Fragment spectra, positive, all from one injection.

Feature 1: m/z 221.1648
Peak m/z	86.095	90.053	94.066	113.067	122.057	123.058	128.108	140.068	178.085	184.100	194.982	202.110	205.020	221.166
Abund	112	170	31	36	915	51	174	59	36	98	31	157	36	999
Best ion formula, uncertain: C13H21N2O+. Elutes at 0.6 min.

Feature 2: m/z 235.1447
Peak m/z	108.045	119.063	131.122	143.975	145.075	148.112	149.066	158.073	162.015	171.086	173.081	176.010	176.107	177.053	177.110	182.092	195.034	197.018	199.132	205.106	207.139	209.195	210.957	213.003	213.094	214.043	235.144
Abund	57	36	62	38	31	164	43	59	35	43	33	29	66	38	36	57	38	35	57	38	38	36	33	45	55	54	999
Best ion formula, uncertain: C13H19N2O2+. Elutes at 2.3 min.

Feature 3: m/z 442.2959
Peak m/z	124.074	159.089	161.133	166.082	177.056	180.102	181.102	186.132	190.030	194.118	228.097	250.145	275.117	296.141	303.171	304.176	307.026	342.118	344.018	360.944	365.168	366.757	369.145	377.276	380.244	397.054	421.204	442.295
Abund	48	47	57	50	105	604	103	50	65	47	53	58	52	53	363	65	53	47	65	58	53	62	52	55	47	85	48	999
Best ion formula, uncertain: C27H40NO4+. Estimated probability 0.56. Elutes at 3.3 min.
Fragment ions: 442.295 C27H40NO4+ precursor; 250.145 C14H20NO3+; 194.118 C11H16NO2+; 181.102 C14H13+; 180.102 C10H14NO2+; 161.133 C12H17+

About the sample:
Sample origin: Homo sapiens
MS platform: impact
Preparation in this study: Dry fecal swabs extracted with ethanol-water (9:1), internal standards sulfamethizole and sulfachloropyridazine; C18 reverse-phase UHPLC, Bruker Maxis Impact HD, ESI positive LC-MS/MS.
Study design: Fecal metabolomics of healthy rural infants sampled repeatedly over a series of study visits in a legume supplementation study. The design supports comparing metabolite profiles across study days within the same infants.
Time: day 6
Material: feces
Clinical group: healthy
Method: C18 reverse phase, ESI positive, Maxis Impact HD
Extract: ethanol-water (9:1)
Data set: Malawi Legume Study
